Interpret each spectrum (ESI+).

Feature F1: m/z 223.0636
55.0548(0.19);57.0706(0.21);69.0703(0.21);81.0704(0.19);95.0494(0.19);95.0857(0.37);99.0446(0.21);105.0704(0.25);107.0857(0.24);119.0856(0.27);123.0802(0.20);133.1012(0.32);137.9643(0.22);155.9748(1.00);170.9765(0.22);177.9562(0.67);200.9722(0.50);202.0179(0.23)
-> Small ions: 119.0856 C9H11+, 107.0857 C8H11+, 105.0704 C8H9+, 99.0446 C5H7O2+, 95.0857 C7H11+, 95.0494 C6H7O+, 81.0704 C6H9+, 69.0703 C5H9+. Observed at 169 s.

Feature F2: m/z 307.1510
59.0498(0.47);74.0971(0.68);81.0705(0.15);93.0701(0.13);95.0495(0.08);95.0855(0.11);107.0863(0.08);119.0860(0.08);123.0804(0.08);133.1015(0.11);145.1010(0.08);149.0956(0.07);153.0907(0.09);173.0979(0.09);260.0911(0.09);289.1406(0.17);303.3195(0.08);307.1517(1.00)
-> Ion C15H24NaO5+, likely [M+Na]+ of C15H24O5; structure open. This scan alone may not settle the call. Observed at 172 s.
Annotated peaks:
m/z 59.0498 C3H7O+
m/z 81.0705 C6H9+
m/z 93.0701 C7H9+
m/z 95.0495 C6H7O+
m/z 95.0855 C7H11+
m/z 107.0863 C8H11+
m/z 119.0860 C9H11+
m/z 123.0804 C8H11O+
m/z 149.0956 C10H13O+
m/z 153.0907 C9H13O2+
m/z 289.1406 C15H22NaO4+ (loss of H2O)
m/z 307.1517 C15H24NaO5+ precursor

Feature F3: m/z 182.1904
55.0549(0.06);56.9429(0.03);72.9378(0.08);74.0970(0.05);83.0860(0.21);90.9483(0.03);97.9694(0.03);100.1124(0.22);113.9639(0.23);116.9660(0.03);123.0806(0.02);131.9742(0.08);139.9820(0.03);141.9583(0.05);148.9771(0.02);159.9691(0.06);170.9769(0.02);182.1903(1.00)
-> Composition C12H24N+; not identified further. Observed at 173 s.

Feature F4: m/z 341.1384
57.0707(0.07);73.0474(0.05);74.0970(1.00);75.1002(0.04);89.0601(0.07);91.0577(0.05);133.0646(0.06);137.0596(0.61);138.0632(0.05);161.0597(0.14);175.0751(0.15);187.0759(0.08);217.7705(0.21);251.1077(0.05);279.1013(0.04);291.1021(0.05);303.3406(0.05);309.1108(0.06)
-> Ion C20H21O5+, likely [M+H]+ of C20H20O5; structure open. Much of the strong signal is not assigned to this ion. Observed at 174 s.

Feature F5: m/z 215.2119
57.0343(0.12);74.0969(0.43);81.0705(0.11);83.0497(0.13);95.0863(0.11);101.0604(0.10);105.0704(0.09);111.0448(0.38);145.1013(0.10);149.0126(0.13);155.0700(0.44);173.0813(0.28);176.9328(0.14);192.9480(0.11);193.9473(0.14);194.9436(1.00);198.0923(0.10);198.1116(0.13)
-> Small ions: 74.0969 C4H12N+. Observed at 178 s.

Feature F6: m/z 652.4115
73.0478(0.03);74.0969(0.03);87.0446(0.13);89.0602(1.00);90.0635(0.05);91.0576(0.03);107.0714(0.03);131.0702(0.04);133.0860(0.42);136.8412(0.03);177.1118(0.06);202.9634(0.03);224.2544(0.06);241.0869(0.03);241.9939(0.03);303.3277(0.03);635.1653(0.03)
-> Likely HO-PEG14-OH, OCCOCCOCCOCCOCCOCCOCCOCCOCCOCCOCCOCCOCCOCCO (C28H58O15, [M+NH4]+). Likely class: Organooxygen compounds. Observed at 181 s.
Candidates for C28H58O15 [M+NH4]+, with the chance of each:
0.85 HO-PEG14-OH, OCCOCCOCCOCCOCCOCCOCCOCCOCCOCCOCCOCCOCCOCCO
0.15 other
Annotated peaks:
m/z 87.0446 C4H7O2+
m/z 89.0602 C4H9O2+
m/z 131.0702 C6H11O3+
m/z 177.1118 C8H17O4+

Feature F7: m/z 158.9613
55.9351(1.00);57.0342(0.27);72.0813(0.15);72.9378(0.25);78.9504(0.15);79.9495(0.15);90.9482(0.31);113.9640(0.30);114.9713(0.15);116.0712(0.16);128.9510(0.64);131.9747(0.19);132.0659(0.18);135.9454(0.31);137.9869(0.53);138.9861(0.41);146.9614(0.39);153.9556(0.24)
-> Reads as inorganic or metal-containing ion. Observed at 182 s.

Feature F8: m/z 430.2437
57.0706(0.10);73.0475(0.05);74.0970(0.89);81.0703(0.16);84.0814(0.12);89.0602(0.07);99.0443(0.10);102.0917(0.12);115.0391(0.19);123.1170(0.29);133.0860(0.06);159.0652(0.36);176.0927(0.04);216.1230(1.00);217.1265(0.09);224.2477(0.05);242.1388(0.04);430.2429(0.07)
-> [M+H]+ of C21H35NO8; a weak lead is COC(=O)CCC(=O)OCCN1C(C)(C)CC(OC(=O)CCC(=O)OC)CC1(C)C or something close to it. Observed at 185 s.
Candidates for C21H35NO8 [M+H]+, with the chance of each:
0.30 COC(=O)CCC(=O)OCCN1C(C)(C)CC(OC(=O)CCC(=O)OC)CC1(C)C
0.09 CC1(C)CC(OC(=O)CCCC(=O)O)CC(C)(C)N1CCOC(=O)CCCC(=O)O (in silico)
0.61 other
Annotated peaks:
m/z 57.0706 C4H9+
m/z 74.0970 C4H12N+
m/z 81.0703 C6H9+
m/z 84.0814 C5H10N+
m/z 89.0602 C4H9O2+
m/z 99.0443 C5H7O2+
m/z 102.0917 C5H12NO+
m/z 115.0391 C5H7O3+
m/z 159.0652 C7H11O4+
m/z 176.0927 C7H14NO4+
m/z 216.1230 C10H18NO4+
m/z 242.1388 C12H20NO4+
m/z 430.2429 C21H36NO8+ precursor

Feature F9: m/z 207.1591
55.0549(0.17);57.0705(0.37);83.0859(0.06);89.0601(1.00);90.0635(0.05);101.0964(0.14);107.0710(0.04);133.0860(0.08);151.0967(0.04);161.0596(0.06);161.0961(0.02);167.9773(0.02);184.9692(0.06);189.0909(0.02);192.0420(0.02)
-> Likely Triethylene glycol monobutyl ether, CCCCOCCOCCOCCO (C10H22O4, [M+H]+). Likely class: Organooxygen compounds. Observed at 187 s.
Candidates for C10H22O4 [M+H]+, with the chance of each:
0.89 Triethylene glycol monobutyl ether, CCCCOCCOCCOCCO
0.11 other
Annotated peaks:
m/z 55.0549 C4H7+
m/z 57.0705 C4H9+
m/z 83.0859 C6H11+
m/z 89.0601 C4H9O2+
m/z 101.0964 C6H13O+

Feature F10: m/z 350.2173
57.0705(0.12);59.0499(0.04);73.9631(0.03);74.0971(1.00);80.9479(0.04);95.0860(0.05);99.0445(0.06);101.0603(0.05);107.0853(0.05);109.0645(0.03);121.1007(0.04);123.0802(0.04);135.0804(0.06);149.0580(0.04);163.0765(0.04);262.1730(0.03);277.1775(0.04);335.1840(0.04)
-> Ion formula probably C16H32NO7+. Observed at 187 s.
Annotated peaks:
m/z 57.0705 C4H9+
m/z 74.0971 C4H12N+
m/z 95.0860 C7H11+
m/z 99.0445 C5H7O2+
m/z 101.0603 C5H9O2+
m/z 107.0853 C8H11+
m/z 135.0804 C9H11O+
m/z 163.0765 C10H11O2+

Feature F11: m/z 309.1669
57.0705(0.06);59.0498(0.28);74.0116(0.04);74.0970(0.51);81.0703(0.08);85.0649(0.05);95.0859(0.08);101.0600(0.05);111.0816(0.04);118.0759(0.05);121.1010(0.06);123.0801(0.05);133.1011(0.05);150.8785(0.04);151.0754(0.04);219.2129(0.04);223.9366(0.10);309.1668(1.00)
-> Small ions: 123.0801 C8H11O+, 101.0600 C5H9O2+, 95.0859 C7H11+, 85.0649 C5H9O+, 81.0703 C6H9+, 74.0970 C4H12N+. Observed at 188 s.

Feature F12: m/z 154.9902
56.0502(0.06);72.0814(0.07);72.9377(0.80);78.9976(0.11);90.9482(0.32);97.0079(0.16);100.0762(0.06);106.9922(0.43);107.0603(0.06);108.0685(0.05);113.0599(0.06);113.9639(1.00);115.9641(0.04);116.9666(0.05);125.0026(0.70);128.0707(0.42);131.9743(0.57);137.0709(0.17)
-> Likely iron adduct ion: FeC4H7N2O+. Observed at 189 s.

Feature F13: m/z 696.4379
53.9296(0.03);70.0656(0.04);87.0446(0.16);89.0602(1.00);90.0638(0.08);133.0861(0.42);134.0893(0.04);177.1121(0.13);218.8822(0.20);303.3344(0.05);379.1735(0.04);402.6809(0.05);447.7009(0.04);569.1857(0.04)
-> Likely HO-PEG15-OH, OCCOCCOCCOCCOCCOCCOCCOCCOCCOCCOCCOCCOCCOCCOCCO (C30H62O16, [M+NH4]+). Likely class: Organooxygen compounds. Observed at 189 s.
Candidates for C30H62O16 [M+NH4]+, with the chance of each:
0.86 HO-PEG15-OH, OCCOCCOCCOCCOCCOCCOCCOCCOCCOCCOCCOCCOCCOCCOCCO
0.14 other
Annotated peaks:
m/z 87.0446 C4H7O2+
m/z 89.0602 C4H9O2+
m/z 177.1121 C8H17O4+

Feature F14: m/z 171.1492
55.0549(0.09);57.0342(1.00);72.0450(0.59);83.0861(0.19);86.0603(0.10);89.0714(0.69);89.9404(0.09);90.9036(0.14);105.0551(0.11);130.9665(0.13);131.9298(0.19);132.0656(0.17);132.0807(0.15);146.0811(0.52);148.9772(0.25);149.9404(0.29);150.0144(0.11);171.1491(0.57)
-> Ion C9H19N2O+, likely [M+H]+ of C9H18N2O; structure open. Observed at 189 s.
Annotated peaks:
m/z 55.0549 C4H7+
m/z 57.0342 C3H5O+
m/z 72.0450 C3H6NO+ (loss of C6H13N)
m/z 83.0861 C6H11+ (loss of C3H8N2O)
m/z 86.0603 C4H8NO+ (loss of C5H11N)
m/z 89.0714 C3H9N2O+ (loss of C6H10)
m/z 171.1491 C9H19N2O+ precursor

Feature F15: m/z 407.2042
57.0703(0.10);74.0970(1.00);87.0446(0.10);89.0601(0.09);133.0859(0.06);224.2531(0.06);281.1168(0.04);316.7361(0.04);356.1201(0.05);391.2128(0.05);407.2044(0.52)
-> Ion formula probably C20H32NaO7+. This scan alone may not settle the call. Much of the strong signal is not assigned to this ion. Observed at 191 s.

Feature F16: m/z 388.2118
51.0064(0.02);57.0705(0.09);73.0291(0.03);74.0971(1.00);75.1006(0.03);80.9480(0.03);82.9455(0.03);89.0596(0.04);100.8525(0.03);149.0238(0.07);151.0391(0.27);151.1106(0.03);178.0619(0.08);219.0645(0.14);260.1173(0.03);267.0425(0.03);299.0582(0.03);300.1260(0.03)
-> Ion formula probably C22H30NO5+. Observed at 193 s.
Annotated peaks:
m/z 57.0705 C4H9+
m/z 149.0238 C8H5O3+
m/z 151.0391 C8H7O3+
m/z 219.0645 C12H11O4+

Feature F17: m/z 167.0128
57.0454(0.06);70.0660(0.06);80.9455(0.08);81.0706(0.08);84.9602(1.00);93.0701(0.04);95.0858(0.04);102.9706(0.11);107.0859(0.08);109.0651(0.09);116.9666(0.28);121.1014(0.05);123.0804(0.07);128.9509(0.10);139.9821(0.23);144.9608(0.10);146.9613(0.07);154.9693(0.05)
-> Not annotated. Observed at 194 s.

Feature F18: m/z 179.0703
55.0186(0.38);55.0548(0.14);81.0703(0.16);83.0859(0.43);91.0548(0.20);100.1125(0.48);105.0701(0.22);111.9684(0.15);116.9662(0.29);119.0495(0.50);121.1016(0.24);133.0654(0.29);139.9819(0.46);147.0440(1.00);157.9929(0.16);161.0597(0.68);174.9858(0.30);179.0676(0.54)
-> Mass differences fit H2O to 161.0597, CH4O to 147.0440, CH2O2 to 133.0654, C2H4O2 to 119.0495. Small ions: 105.0701 C8H9+, 100.1125 C6H14N+, 91.0548 C7H7+, 81.0703 C6H9+. Commonly read as 91.0548 (benzyl or tropylium), though other structures fit. Observed at 195 s.

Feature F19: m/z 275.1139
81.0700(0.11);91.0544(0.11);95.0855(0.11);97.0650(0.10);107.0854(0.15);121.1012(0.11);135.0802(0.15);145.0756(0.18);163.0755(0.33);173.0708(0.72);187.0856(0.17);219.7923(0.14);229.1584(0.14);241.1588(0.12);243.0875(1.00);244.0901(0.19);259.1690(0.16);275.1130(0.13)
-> Mass differences fit CH4O to 243.0875. Small ions: 173.0708 C10H9N2O+, 135.0802 C9H11O+, 107.0854 C8H11+, 97.0650 C6H9O+, 95.0855 C7H11+, 91.0544 C7H7+, 81.0700 C6H9+. Formula candidates: C13H15N4O3+ (60% of fragment height). Observed at 199 s.

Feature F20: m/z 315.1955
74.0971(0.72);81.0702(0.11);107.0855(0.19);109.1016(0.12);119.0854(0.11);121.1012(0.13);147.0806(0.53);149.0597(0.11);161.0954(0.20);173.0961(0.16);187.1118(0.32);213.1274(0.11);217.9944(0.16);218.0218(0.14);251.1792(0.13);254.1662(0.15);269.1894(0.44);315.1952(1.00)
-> Composition C20H27O3+; not identified further. Observed at 203 s.
Candidates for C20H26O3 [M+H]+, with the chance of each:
0.06 12-Oxograndiflorenic acid, C=C1CC23CCC4C(C)(C(=O)O)CCCC4(C)C2=CC(=O)C1C3
0.06 CC(C)c1ccc2c(c1)C(=O)CC1C(C)(C(=O)O)CCCC21C
0.88 other
Annotated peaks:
m/z 81.0702 C6H9+
m/z 107.0855 C8H11+
m/z 109.1016 C8H13+
m/z 119.0854 C9H11+
m/z 147.0806 C10H11O+
m/z 149.0597 C9H9O2+
m/z 161.0954 C11H13O+
m/z 173.0961 C12H13O+
m/z 187.1118 C13H15O+
m/z 213.1274 C15H17O+
m/z 251.1792 C19H23+ (loss of CH2O2 + H2O)
m/z 254.1662 C18H22O+•
m/z 269.1894 C19H25O+ (loss of CH2O2)
m/z 315.1952 C20H27O3+ precursor

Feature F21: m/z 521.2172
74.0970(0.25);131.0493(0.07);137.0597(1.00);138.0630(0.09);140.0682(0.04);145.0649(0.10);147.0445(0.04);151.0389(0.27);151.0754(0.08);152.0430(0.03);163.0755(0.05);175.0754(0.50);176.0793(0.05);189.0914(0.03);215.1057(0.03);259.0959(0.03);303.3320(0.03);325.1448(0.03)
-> Small ions: 151.0754 C9H11O2+, 151.0389 C8H7O3+, 74.0970 C4H12N+. Observed at 204 s.

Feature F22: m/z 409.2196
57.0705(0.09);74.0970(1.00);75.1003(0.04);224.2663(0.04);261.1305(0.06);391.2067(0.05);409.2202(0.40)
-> Ion formula probably C20H34NaO7+. This ion alone may not settle the call. Much of the strong signal is not assigned to this ion. Observed at 205 s.

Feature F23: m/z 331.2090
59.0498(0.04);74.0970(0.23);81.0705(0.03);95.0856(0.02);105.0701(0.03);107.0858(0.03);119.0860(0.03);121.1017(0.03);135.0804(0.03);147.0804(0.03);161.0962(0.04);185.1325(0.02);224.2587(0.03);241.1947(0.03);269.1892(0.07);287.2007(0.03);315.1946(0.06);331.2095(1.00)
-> Ion formula probably C15H32NaO6+. This ion alone may not settle the call. Observed at 205 s.

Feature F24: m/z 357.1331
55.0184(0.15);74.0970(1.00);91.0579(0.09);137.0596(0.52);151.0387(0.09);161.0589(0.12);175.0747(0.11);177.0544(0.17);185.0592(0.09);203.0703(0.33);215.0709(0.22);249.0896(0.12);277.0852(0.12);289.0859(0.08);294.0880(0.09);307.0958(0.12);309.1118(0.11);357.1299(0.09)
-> Ion C20H21O6+, likely [M+H]+ of C20H20O6; structure open. Observed at 209 s.
Annotated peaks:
m/z 55.0184 C3H3O+
m/z 137.0596 C8H9O2+
m/z 151.0387 C8H7O3+
m/z 161.0589 C10H9O2+
m/z 175.0747 C11H11O2+
m/z 177.0544 C10H9O3+
m/z 185.0592 C12H9O2+
m/z 203.0703 C12H11O3+
m/z 215.0709 C13H11O3+
m/z 289.0859 C19H13O3+ (loss of CH8O3)
m/z 309.1118 C19H17O4+ (loss of CH4O2)
m/z 357.1299 C20H21O6+ precursor

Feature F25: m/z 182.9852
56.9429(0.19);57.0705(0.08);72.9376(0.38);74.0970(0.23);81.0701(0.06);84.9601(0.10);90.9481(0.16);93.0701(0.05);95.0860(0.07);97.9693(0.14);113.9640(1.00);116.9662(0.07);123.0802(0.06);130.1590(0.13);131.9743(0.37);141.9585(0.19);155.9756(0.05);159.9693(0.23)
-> Reads as inorganic or metal-containing ion. Observed at 210 s.

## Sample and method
Source given for the study: environmental samples
Mass spectrometer: Q Exactive HF
Preparation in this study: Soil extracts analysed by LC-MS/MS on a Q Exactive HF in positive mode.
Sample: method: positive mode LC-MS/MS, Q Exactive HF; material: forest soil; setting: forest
Title: Tuebingen Forest Soil Meta-Metabolome
Keywords: Soil, Meta-Metabolome
